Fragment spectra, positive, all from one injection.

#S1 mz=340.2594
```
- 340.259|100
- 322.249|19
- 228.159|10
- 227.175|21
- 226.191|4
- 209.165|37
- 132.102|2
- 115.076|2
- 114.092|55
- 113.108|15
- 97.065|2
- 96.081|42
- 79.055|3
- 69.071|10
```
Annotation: Likely O=C1CCCCCNC(=O)CCCCCNC(=O)CCCCCN1 (C18H33N3O3, [M+H]+). Likely class: Lactams. Retention time: 2.9 min.
Peak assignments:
69.071 C5H9+
79.055 C6H7+
96.081 C6H10N+
113.108 C6H13N2+
114.092 C6H12NO+
115.076 C6H11O2+
209.165 C12H21N2O+
226.191 C12H24N3O+
227.175 C12H23N2O2+
228.159 C12H22NO3+
340.259 C18H34N3O3+ precursor
Possible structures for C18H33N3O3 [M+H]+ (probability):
O=C1CCCCCNC(=O)CCCCCNC(=O)CCCCCN1 0.75
none of these 0.25

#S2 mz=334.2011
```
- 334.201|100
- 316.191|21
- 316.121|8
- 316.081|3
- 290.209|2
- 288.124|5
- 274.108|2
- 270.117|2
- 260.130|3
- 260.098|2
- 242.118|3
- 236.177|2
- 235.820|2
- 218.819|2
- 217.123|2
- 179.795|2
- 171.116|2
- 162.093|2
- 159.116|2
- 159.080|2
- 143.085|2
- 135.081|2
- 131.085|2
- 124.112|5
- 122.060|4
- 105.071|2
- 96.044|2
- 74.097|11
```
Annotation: Composition C19H28NO4+; not identified further. A better scan would help confirm this. Retention time: 3.1 min.
Peak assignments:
74.097 C4H12N+
96.044 C5H6NO+
105.071 C8H9+
122.060 C7H8NO+
124.112 C8H14N+
131.085 C10H11+
135.081 C9H11O+
143.085 C11H11+
159.080 C11H11O+
162.093 C10H12NO+
217.123 C14H17O2+
260.130 C15H18NO3+
316.191 C19H26NO3+
334.201 C19H28NO4+ precursor

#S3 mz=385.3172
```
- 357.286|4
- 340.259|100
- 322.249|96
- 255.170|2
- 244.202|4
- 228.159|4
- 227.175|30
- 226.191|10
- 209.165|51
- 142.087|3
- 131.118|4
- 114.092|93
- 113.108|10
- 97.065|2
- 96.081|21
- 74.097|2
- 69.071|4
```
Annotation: Mass differences fit C2H7N to 340.259. Low-mass fragments fit 114.092 C6H12NO+, 113.108 C6H13N2+, 96.081 C6H10N+. Retention time: 3.1 min.

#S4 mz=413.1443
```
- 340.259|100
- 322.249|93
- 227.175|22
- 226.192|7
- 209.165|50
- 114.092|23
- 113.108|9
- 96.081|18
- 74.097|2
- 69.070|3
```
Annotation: Best ion formula, uncertain: C19H25O10+. A better scan would help confirm this. Some main peaks are unassigned, so the spectrum may be mixed. Retention time: 3.0 min.

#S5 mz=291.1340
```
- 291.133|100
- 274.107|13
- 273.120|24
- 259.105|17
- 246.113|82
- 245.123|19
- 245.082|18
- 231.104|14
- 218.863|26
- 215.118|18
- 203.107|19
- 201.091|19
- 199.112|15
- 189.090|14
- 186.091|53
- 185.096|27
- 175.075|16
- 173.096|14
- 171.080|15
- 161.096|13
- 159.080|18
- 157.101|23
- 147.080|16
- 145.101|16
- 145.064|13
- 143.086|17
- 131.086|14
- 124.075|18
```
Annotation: Mass differences fit CH3NO to 246.113. Low-mass fragments fit 143.086 C11H11+. Retention time: 2.9 min.

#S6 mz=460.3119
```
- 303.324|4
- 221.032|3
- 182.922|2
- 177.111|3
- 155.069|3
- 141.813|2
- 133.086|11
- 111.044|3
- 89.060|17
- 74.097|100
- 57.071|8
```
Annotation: Best ion formula, uncertain: C20H46NO10+. A better scan would help confirm this. Retention time: 3.1 min.
Peak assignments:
57.071 C4H9+
89.060 C4H9O2+
133.086 C6H13O3+

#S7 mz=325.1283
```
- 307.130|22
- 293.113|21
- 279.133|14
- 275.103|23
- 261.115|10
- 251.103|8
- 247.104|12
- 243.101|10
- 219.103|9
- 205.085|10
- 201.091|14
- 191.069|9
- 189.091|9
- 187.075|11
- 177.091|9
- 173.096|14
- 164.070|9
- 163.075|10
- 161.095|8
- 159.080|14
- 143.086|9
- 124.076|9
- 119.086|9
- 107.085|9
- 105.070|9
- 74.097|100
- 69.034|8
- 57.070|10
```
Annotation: Composition C16H21O7+; not identified further. This ion alone may not settle the call. Some main peaks are unassigned, so the spectrum may be mixed. Retention time: 2.9 min.

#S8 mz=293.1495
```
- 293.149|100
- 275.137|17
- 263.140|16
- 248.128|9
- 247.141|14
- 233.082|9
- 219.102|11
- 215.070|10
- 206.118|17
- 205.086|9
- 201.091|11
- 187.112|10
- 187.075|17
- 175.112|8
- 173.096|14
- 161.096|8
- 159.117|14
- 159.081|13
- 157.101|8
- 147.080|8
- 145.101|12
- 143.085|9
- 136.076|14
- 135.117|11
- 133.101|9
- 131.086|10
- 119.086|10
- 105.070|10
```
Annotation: Best ion formula, uncertain: C15H21N2O4+. A better scan would help confirm this. Retention time: 3.2 min.
Peak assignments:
105.070 C8H9+
119.086 C9H11+
131.086 C10H11+
133.101 C10H13+
135.117 C10H15+
136.076 C8H10NO+
143.085 C11H11+
145.101 C11H13+
147.080 C10H11O+
157.101 C12H13+
159.081 C11H11O+
159.117 C12H15+
161.096 C11H13O+
173.096 C12H13O+
175.112 C12H15O+
187.112 C13H15O+
201.091 C13H13O2+
205.086 C12H13O3+
206.118 C12H16NO2+
219.102 C13H15O3+
233.082 C13H13O4+
263.140 C14H19N2O3+
293.149 C15H21N2O4+ precursor

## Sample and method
Source given for the study: environmental samples
Instrument: Q Exactive HF
Study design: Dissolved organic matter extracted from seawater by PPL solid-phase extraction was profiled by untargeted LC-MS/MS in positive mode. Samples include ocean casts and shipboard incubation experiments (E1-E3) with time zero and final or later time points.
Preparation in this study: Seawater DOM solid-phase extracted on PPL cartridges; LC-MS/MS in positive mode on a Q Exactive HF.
Sample: material: seawater dissolved organic matter; method: LC-MS/MS positive mode, Q Exactive HF; extract: PPL solid-phase extraction; setting: ocean cast 43
Dataset: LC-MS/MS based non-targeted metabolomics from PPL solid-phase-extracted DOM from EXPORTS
